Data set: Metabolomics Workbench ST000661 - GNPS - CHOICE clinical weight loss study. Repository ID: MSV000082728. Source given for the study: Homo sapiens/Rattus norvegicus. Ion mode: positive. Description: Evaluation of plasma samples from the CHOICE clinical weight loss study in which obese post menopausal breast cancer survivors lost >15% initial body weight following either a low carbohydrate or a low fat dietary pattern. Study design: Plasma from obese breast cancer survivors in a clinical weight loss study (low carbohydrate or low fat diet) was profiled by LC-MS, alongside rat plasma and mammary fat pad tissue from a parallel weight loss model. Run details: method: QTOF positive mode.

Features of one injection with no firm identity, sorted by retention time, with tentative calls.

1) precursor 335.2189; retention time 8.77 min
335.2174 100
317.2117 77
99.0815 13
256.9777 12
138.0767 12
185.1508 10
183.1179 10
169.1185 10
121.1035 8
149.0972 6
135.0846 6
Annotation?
Small ions: 99.0815 C6H11O+. No confident formula. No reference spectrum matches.

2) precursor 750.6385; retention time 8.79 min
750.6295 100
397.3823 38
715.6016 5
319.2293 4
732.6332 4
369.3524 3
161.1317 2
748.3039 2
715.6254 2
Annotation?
Losses from the precursor: H2O + NH3 to 715.6016. Ranked ion formulas (unconfirmed): C49H84NO4+ (score 0.41, explains 80%). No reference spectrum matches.

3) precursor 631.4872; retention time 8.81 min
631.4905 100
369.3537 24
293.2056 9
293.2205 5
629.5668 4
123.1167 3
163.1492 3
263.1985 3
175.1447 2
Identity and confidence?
Small ions: 163.1492 C12H19+, 123.1167 C9H15+. No confident formula. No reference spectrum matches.

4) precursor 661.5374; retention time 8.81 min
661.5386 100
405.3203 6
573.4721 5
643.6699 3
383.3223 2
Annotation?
Ion formula probably C39H74NaO6+. This scan alone may not settle the call.

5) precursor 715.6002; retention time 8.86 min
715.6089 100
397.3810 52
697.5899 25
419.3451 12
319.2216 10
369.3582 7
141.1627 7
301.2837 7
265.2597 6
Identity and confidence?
Losses from the precursor: H2O to 697.5899. Small ions: 141.1627 C10H21+. No confident formula. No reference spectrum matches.

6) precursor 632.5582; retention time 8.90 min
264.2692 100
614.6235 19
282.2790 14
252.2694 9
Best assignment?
Ranked ion formulas (unconfirmed): C40H74NO4+ (score 0.29, explains 72%). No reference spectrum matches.

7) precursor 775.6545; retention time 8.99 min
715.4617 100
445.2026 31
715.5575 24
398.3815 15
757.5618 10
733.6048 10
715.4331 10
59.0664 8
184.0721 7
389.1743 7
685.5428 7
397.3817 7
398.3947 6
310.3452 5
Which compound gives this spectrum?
Ion formula probably C47H87N2O6+. Another ion of the same compound would help confirm this.

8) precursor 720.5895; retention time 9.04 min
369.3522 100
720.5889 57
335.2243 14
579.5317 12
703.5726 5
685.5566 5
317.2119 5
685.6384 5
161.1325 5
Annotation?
[M+NH4]+ of C47H74O4; best candidate, uncertain: CCCCCC(O)C=CC1C(=O)C=CC1CC=CCCCC(=O)OC1CCC2(C)C(=CCC3C2CCC2(C)C(C(C)CCCC(C)C)CCC32)C1. Estimated probability 0.60.
Peaks: 161.1325 = C12H17+ | 317.2119 = C20H29O3+ | 369.3522 = C27H45+ | 579.5317 = C37H71O4+ | 685.5566 = C47H73O3+ | 720.5889 = C47H78NO4+ (precursor)
Chance of each structure for C47H74O4 [M+NH4]+: CCCCCC(O)C=CC1C(=O)C=CC1CC=CCCCC(=O)OC1CCC2(C)C(=CCC3C2CCC2(C)C(C(C)CCCC(C)C)CCC32)C1 (60%) | none of these (40%)
